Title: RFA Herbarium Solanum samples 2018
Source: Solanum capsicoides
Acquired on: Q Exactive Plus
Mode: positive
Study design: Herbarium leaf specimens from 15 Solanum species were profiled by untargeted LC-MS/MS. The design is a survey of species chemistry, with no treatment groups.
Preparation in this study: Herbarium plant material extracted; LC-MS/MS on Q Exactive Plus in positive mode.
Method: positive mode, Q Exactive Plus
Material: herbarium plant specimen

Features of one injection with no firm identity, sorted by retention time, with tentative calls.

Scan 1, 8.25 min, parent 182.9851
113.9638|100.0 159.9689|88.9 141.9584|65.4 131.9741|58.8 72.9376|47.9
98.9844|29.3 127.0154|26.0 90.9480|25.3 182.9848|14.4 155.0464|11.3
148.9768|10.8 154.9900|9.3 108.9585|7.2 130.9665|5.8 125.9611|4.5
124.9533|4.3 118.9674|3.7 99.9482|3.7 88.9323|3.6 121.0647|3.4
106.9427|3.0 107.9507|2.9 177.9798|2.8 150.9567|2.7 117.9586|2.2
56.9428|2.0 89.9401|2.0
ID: Probably not a sample metabolite as such: iron adduct ion, FeC5H7N2O2+. Estimated probability 0.93.

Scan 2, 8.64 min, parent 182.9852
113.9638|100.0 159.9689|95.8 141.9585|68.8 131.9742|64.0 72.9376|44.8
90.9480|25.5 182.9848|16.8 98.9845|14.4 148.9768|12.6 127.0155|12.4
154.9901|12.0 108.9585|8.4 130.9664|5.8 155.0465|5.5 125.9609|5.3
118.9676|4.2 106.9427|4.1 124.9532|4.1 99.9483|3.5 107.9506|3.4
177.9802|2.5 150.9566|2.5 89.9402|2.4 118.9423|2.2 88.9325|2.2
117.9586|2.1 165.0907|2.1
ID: Likely inorganic or metal-containing ion. Estimated probability 0.80.

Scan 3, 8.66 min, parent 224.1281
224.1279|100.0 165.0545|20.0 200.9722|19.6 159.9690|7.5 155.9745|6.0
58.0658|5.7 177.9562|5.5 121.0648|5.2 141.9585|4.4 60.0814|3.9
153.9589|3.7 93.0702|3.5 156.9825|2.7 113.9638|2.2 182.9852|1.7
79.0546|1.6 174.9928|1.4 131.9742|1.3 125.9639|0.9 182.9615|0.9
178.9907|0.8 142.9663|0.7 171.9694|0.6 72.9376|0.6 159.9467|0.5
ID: Ion formula probably C12H18NO3+.

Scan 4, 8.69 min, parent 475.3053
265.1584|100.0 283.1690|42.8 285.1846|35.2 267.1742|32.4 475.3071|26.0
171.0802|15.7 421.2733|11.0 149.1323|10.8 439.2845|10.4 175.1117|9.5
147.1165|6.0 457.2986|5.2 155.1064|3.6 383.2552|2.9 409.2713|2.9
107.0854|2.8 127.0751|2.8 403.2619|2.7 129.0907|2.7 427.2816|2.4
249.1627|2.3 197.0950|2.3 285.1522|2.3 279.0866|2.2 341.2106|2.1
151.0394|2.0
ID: Likely formula C28H42O6 ([M+H]+, ion C28H43O6+). Estimated probability 0.72.
Peak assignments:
- m/z 147.1165 C11H15+
- m/z 149.1323 C11H17+
- m/z 171.0802 C12H11O+
- m/z 175.1117 C12H15O+
- m/z 267.1742 C19H23O+
- m/z 283.1690 C19H23O2+
- m/z 285.1846 C19H25O2+
- m/z 421.2733 C28H37O3+ loss of 3 H2O
- m/z 439.2845 C28H39O4+ loss of 2 H2O
- m/z 475.3071 C28H43O6+ (precursor)

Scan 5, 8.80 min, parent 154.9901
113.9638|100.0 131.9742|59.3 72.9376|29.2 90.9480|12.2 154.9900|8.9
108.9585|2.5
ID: Likely inorganic or metal-containing ion. Estimated probability 0.80.

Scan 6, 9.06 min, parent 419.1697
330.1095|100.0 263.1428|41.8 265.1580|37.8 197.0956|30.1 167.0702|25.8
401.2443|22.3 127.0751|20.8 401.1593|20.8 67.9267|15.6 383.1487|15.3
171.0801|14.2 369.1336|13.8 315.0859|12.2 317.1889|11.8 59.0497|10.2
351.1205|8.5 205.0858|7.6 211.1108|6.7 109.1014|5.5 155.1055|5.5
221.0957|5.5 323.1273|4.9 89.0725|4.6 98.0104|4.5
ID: [M+H]+ of C22H26O8, probably syringaresinol, COc1cc(C2OCC3C(c4cc(OC)c(O)c(OC)c4)OCC23)cc(OC)c1O. Estimated probability 0.87.
Peak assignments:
- m/z 59.0497 C3H7O+
- m/z 109.1014 C8H13+
- m/z 127.0751 C7H11O2+
- m/z 167.0702 C9H11O3+
- m/z 171.0801 C12H11O+
- m/z 197.0956 C14H13O+
- m/z 205.0858 C12H13O3+
- m/z 211.1108 C15H15O+
- m/z 221.0957 C16H13O+
- m/z 263.1428 C19H19O+
- m/z 265.1580 C19H21O+
- m/z 315.0859 C17H15O6+
- m/z 323.1273 C20H19O4+ loss of C2H8O4
- m/z 330.1095 C18H18O6+•
- m/z 369.1336 C21H21O6+ loss of CH6O2
- m/z 383.1487 C22H23O6+ loss of 2 H2O
- m/z 401.1593 C22H25O7+ loss of H2O
Structure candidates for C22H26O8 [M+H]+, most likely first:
- 0.87 syringaresinol, COc1cc(C2OCC3C(c4cc(OC)c(O)c(OC)c4)OCC23)cc(OC)c1O
- 0.04 COc1c(O)cc2c(c1OC)-c1c(cc3c(c1OC)OCO3)CC(C)(O)C(C)(O)C2
- 0.09 other

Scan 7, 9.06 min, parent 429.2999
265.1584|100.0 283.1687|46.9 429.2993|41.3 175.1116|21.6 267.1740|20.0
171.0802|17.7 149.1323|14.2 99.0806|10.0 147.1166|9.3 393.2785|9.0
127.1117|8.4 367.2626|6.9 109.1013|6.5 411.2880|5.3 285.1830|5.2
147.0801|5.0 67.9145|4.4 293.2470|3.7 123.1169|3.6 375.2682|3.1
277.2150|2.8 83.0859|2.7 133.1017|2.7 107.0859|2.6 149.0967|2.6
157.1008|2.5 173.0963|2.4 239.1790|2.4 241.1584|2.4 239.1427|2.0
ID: Ion formula C27H41O4+; adduct and structure open. Likely class: Steroids and steroid derivatives. Estimated probability 0.98.
Peak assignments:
- m/z 99.0806 C6H11O+
- m/z 109.1013 C8H13+
- m/z 127.1117 C8H15O+
- m/z 147.0801 C10H11O+
- m/z 147.1166 C11H15+
- m/z 149.1323 C11H17+
- m/z 171.0802 C12H11O+
- m/z 175.1116 C12H15O+
- m/z 267.1740 C19H23O+
- m/z 283.1687 C19H23O2+
- m/z 367.2626 C25H35O2+ loss of C2H6O2
- m/z 393.2785 C27H37O2+ loss of 2 H2O
- m/z 429.2993 C27H41O4+ (precursor)

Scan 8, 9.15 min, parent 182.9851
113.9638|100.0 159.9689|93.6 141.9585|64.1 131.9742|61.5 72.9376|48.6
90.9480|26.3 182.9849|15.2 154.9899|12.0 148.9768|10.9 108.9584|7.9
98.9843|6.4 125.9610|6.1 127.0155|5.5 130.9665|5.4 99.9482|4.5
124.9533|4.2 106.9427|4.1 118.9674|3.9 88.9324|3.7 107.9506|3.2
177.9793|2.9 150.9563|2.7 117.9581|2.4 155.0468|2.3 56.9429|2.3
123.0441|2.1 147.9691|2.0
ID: Likely inorganic or metal-containing ion. Estimated probability 0.80.

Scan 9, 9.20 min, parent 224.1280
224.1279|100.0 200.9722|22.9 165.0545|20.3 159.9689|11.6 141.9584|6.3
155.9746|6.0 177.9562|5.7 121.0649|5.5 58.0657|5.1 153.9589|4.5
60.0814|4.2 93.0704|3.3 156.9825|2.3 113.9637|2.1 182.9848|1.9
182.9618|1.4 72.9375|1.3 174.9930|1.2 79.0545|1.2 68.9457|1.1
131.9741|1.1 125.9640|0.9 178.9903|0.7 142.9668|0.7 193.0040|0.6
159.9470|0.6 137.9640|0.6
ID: Ion formula probably C12H18NO3+.

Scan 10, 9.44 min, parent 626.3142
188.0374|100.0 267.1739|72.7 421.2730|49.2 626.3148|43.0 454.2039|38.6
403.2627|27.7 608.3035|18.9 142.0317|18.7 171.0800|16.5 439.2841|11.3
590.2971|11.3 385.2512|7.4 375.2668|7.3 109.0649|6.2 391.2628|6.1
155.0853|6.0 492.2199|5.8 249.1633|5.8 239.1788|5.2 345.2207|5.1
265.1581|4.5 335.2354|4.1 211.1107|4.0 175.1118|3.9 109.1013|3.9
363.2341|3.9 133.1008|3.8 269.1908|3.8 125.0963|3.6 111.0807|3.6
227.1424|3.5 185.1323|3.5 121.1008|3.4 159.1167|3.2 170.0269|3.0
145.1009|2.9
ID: Mass differences fit H2O to 608.3035. Low-mass fragments fit 171.0800 C12H11O+, 155.0853 C12H11+, 109.0649 C7H9O+. Ranked ion formulas (unconfirmed): C35H48NO7S+ 0.09. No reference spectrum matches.

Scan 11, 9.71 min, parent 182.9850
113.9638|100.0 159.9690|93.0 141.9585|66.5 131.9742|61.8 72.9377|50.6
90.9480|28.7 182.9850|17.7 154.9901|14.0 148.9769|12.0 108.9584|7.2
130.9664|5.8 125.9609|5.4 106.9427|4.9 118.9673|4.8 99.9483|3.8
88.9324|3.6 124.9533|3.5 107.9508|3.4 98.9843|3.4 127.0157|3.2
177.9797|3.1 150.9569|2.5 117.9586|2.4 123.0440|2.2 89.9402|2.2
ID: Likely inorganic or metal-containing ion. Estimated probability 0.80.

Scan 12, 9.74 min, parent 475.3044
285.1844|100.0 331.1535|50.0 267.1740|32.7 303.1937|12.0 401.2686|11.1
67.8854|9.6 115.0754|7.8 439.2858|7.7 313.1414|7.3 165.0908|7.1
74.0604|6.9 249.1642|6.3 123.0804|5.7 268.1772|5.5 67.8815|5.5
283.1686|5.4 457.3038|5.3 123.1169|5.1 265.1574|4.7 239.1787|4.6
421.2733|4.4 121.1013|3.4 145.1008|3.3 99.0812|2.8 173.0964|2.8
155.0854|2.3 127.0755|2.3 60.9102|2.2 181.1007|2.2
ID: Ion formula probably C28H43O6+. Estimated probability 0.81.
Peak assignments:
- m/z 115.0754 C6H11O2+
- m/z 123.0804 C8H11O+
- m/z 123.1169 C9H15+
- m/z 165.0908 C10H13O2+
- m/z 239.1787 C18H23+
- m/z 249.1642 C19H21+
- m/z 267.1740 C19H23O+
- m/z 283.1686 C19H23O2+
- m/z 285.1844 C19H25O2+
- m/z 331.1535 C19H23O5+
- m/z 401.2686 C25H37O4+ loss of C3H6O2
- m/z 421.2733 C28H37O3+ loss of 3 H2O

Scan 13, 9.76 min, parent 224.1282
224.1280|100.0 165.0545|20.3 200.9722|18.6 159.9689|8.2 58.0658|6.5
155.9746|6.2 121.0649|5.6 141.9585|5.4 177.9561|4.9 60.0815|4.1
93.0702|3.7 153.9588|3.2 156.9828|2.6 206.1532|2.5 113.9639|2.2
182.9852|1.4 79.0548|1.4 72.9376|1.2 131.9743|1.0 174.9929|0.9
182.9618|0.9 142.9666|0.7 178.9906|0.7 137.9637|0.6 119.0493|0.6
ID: Ion formula probably C12H18NO3+.

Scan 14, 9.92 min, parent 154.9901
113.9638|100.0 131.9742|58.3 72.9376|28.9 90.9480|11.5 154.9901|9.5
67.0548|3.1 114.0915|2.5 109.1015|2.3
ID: Likely inorganic or metal-containing ion. Estimated probability 0.80.

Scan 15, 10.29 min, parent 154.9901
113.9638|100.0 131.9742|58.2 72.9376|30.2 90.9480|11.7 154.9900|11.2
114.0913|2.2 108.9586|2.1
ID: Likely inorganic or metal-containing ion. Estimated probability 0.80.

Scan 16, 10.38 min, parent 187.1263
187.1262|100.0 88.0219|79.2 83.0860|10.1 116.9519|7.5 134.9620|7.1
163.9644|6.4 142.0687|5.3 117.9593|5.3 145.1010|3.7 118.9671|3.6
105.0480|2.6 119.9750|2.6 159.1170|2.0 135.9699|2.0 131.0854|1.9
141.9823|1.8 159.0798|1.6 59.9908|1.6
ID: Tentatively 3-cyclohexyl-1,1-dimethylthiourea, CN(C)C(=S)NC1CCCCC1 (C9H18N2S, [M+H]+). Estimated probability 0.63.
Peak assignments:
- m/z 83.0860 C6H11+
- m/z 88.0219 C3H6NS+ loss of C6H13N
- m/z 142.0687 C7H12NS+ loss of C2H7N
- m/z 187.1262 C9H19N2S+ (precursor)
Structure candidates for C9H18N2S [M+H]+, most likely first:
- 0.63 3-cyclohexyl-1,1-dimethylthiourea, CN(C)C(=S)NC1CCCCC1
- 0.37 other
